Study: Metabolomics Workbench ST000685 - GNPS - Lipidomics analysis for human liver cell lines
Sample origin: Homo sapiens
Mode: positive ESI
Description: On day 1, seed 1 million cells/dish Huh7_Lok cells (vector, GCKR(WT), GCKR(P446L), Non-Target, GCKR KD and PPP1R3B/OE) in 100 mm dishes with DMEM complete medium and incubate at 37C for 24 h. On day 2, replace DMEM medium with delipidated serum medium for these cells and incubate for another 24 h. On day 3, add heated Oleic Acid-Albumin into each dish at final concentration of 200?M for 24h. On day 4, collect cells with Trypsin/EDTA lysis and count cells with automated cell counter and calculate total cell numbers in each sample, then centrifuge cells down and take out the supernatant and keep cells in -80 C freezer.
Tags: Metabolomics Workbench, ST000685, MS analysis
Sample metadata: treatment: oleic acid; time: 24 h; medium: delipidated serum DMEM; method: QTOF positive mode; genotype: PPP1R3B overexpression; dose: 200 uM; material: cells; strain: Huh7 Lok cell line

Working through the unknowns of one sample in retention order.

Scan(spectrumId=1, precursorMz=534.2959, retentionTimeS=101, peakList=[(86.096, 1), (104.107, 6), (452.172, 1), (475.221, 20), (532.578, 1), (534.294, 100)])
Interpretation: Ion C24H50KNO7P+, likely [M+K]+ of C24H50NO7P; structure open. Likely class: Glycerophospholipids. (p = 0.83).
Annotated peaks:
- 534.294 = precursor
- 475.221 = C21H41KO7P+ loss of C3H9N
- 104.107 = C5H14NO+

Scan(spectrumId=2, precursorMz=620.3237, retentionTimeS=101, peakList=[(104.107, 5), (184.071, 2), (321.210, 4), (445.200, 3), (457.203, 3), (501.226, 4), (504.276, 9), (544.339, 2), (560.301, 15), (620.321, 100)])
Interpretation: Neutral losses: C2H4O2 to 560.301. By mass alone: 104.107 C5H14NO+.

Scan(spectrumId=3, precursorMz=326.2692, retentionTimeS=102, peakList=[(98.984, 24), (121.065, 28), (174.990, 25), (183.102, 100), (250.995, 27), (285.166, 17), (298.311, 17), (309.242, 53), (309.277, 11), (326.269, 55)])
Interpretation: Tentative composition C19H36NO3+. This scan alone may not settle the call. (p = 0.78).
Annotated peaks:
- 326.269 = precursor
- 309.242 = C19H33O3+ loss of NH3
- 183.102 = C10H15O3+
- 121.065 = C8H9O+
Possible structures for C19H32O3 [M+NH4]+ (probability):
- 2-[2-(4-nonylphenoxy)ethoxy]ethanol, CCCCCCCCCc1ccc(OCCOCCO)cc1, p=0.17
- 2-[2-[4-(7-methyloctyl)phenoxy]ethoxy]ethanol, CC(C)CCCCCCc1ccc(OCCOCCO)cc1, p=0.03
- something else, p=0.80

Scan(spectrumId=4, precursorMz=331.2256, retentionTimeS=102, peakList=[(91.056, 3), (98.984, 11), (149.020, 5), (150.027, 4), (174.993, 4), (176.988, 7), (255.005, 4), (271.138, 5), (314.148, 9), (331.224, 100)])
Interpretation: Tentative composition C19H32NaO3+. Another ion of the same compound would help confirm this.

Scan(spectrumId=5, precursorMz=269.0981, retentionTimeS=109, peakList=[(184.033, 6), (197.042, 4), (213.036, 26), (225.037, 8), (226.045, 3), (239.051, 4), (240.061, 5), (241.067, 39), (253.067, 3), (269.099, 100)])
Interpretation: [M+H]+ of C17H16OS, probably 2,4-Diethyl-thioxanthen-9-one, CCc1cc(CC)c2sc3ccccc3c(=O)c2c1. Likely class: Benzothiophenes. This scan alone may not settle the call. (p = 0.77).
Annotated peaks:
- 269.099 = precursor
- 253.067 = C16H13OS+ loss of CH4
- 241.067 = C15H13OS+ loss of C2H4
- 240.061 = C15H12OS+•
- 239.051 = C15H11OS+ loss of C2H6
- 225.037 = C14H9OS+ loss of C3H8
- 213.036 = C13H9OS+ loss of C4H8
- 197.042 = C13H9S+ loss of C4H8O
- 184.033 = C12H8S+•
Possible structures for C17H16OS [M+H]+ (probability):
- 2,4-Diethyl-thioxanthen-9-one, CCc1cc(CC)c2sc3ccccc3c(=O)c2c1, p=0.77
- something else, p=0.23

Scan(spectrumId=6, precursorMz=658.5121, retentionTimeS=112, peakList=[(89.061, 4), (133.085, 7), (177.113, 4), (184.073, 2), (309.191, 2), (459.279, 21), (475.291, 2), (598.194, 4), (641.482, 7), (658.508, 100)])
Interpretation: Tentative composition C33H72NO11+. (p = 0.71).
Annotated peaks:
- 658.508 = precursor
- 641.482 = C33H69O11+ loss of NH3
- 459.279 = C20H43O11+
- 309.191 = C14H29O7+
- 177.113 = C8H17O4+
- 133.085 = C6H13O3+
Possible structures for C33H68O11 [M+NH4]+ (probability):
- CCCCCCCCCCCC(C)OCCOCCOCCOCCOCCOCCOCCOCCOCCOCCO, p=0.28
- C13-Alcohol-10-ethoxylate, CCCCCCCCCCCCCOCCOCCOCCOCCOCCOCCOCCOCCOCCOCCO, p=0.10
- something else, p=0.62

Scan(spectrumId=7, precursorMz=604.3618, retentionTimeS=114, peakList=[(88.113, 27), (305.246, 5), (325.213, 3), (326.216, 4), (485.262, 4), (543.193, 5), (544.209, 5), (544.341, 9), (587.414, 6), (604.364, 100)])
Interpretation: Neutral losses: C2H4O2 to 544.341. By mass alone: 88.113 C5H14N+.

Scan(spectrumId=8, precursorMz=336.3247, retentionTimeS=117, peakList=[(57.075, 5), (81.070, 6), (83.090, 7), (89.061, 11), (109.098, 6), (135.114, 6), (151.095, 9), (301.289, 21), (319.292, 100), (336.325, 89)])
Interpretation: Tentative composition C22H42NO+. This scan alone may not settle the call.

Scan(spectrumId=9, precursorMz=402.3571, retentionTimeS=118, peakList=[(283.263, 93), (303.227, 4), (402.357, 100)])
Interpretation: Tentative composition C23H48NO4+. (p = 0.83).
Annotated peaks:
- 402.357 = precursor
- 283.263 = C18H35O2+

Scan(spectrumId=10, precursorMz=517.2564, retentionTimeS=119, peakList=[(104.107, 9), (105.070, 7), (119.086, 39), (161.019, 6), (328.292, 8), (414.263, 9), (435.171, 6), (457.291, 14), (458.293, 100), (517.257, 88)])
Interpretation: By mass alone: 119.086 C9H11+, 105.070 C8H9+, 104.107 C5H14NO+.

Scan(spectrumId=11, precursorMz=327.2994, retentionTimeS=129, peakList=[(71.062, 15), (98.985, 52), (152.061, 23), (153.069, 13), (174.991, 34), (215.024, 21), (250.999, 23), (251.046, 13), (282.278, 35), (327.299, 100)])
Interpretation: Neutral losses: CH3NO to 282.278.

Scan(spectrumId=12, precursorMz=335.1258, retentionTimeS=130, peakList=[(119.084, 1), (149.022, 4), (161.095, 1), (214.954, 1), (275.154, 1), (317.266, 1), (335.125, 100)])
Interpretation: [M+Na]+ of C19H20O4; probably Benzyl butyl phthalate, CCCCOC(=O)c1ccccc1C(=O)OCc1ccccc1 or a near isomer. Likely class: Benzene and substituted derivatives. Another ion of the same compound would help confirm this. (p = 0.80).
Annotated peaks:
- 335.125 = precursor
- 161.095 = C11H13O+
- 149.022 = C8H5O3+
- 119.084 = C9H11+

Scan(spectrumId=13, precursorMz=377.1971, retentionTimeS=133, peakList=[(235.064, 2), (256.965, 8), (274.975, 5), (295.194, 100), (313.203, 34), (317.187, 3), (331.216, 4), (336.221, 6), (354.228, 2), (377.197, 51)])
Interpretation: Formula candidates: C22H25N4O2+ (54% of fragment height).

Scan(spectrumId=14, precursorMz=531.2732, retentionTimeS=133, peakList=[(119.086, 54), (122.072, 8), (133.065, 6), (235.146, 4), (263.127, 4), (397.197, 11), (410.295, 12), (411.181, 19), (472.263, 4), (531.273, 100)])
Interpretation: Formula candidates: C25H43N2O8S+ (90% of fragment height). By mass alone: 119.086 C9H11+.

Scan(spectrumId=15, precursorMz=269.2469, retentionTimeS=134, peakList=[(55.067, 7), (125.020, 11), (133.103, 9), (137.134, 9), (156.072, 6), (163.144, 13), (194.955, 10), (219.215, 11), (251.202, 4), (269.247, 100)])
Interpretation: Tentative composition C17H33O2+. This spectrum alone may not be enough to confirm it.

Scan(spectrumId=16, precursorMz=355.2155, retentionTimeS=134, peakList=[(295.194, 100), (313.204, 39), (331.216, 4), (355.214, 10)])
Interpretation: Neutral losses: C2H2O to 313.204, C2H4O2 to 295.194.

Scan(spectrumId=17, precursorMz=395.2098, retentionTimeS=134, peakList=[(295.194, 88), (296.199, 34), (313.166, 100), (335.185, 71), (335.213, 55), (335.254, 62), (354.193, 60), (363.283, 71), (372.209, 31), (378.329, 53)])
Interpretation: Not annotated.

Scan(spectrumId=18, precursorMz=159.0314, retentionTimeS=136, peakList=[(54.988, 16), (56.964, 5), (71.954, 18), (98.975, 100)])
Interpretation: Likely inorganic or metal-containing ion. (p = 0.80)

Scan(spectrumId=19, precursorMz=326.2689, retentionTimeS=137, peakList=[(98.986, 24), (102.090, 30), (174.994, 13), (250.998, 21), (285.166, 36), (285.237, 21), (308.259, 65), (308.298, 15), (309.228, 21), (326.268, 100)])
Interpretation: Tentative composition C19H36NO3+.

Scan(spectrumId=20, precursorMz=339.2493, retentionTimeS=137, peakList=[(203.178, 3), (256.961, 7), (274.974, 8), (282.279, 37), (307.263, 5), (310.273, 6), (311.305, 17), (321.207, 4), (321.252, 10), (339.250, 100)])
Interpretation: No confident match or formula.

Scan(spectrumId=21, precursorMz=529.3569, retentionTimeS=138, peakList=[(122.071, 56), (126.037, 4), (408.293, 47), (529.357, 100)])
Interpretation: Ion C30H49N4O2S+, likely [M]+ of C30H49N4O2S; structure open. Likely class: Diazines. (p = 0.88).
Annotated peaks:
- 529.357 = precursor
- 408.293 = C24H42NO2S+
- 126.037 = C6H8NS+
- 122.071 = C6H8N3+
Possible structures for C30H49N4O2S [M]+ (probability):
- CCCCCCCCC=CCCCCCCCC(=O)OCCc1sc[n+](Cc2cnc(C)nc2N)c1C (in silico), p=0.14
- something else, p=0.86

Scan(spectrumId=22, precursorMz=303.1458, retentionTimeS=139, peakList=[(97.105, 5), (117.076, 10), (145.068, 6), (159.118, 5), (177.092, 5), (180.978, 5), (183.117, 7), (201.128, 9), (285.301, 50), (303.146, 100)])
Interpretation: No annotation.

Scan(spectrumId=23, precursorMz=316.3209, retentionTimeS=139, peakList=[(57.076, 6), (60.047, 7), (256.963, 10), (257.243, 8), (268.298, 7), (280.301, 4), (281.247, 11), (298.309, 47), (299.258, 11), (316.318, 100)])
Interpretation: Ion C19H42NO2+, likely [M+H]+ of C19H41NO2; structure open. (p = 0.83).
Annotated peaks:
- 316.318 = precursor
- 298.309 = C19H40NO+ loss of H2O
- 280.301 = C19H38N+ loss of 2 H2O
- 268.298 = C18H38N+ loss of CH4O2

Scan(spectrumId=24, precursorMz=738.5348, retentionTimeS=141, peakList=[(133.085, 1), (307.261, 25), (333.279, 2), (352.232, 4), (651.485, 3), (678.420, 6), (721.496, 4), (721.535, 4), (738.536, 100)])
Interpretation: Tentative composition C36H77NNaO12+. Another ion of the same compound would help confirm this. (p = 0.84).
Annotated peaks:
- 738.536 = precursor
- 352.232 = C16H34NO7+
- 333.279 = C22H37O2+

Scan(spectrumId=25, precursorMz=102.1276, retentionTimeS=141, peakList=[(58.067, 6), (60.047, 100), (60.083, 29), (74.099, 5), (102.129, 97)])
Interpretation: Tentative composition C6H16N+.

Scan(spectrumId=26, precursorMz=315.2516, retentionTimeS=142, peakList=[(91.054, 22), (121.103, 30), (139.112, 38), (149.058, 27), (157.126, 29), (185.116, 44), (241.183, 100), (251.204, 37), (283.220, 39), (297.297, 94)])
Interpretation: Tentative composition C18H35O4+.

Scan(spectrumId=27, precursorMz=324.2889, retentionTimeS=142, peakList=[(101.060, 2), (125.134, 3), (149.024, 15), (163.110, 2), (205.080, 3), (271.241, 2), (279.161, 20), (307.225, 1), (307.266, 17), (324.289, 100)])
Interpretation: Tentative composition C20H38NO2+. This scan alone may not settle the call.

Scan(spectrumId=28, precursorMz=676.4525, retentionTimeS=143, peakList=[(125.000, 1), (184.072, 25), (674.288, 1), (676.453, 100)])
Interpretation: Ion C35H67NO9P+, likely [M+H]+ of C35H66NO9P; structure open. (p = 0.83).
Annotated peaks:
- 676.453 = precursor
- 184.072 = C5H15NO4P+

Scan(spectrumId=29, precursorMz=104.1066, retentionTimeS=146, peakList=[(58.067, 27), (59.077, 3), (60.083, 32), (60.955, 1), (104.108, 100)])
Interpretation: Ion formula C5H14NO+; adduct and structure open. This scan alone may not settle the call.

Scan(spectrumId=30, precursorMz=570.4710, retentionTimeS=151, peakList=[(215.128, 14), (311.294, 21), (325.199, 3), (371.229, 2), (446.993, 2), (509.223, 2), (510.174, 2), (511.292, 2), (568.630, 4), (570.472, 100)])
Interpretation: Formula candidates: C33H64NO6+ (52% of fragment height).

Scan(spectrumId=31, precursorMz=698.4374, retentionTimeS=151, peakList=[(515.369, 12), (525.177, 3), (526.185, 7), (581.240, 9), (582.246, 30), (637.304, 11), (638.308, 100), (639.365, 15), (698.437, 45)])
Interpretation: Tentative composition C35H66NNaO9P+. This scan alone may not settle the call. Some main peaks are unassigned, so the spectrum may be mixed.

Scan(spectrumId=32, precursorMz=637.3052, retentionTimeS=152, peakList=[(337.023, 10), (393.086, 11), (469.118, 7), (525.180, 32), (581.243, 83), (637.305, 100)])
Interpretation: Tentative composition C33H51O8P2+. Another ion of the same compound would help confirm this. (p = 0.69).
Annotated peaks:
- 637.305 = precursor
- 581.243 = C29H43O8P2+ loss of C4H8
- 525.180 = C25H35O8P2+
- 469.118 = C21H27O8P2+
- 393.086 = C15H23O8P2+

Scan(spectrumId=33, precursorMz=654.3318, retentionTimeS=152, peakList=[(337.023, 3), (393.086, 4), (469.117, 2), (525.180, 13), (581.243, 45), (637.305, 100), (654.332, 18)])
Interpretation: Tentative composition C33H54NO8P2+. (p = 0.51).
Annotated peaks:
- 654.332 = precursor
- 637.305 = C33H51O8P2+ loss of NH3
- 581.243 = C29H43O8P2+ loss of C4H11N
- 525.180 = C25H35O8P2+
Possible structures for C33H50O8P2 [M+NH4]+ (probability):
- CC(C)(C)c1ccc(OP2(=O)OCC3(CO2)COP(=O)(Oc2ccc(C(C)(C)C)cc2C(C)(C)C)OC3)c(C(C)(C)C)c1, p=0.38
- something else, p=0.62

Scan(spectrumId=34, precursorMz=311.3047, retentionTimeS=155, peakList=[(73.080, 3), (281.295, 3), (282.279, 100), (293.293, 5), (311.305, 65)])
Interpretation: Tentative composition C19H39N2O+. (p = 0.73).
Annotated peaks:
- 311.305 = precursor
- 293.293 = C19H37N2+ loss of H2O
- 282.279 = C18H36NO+ loss of CH3N
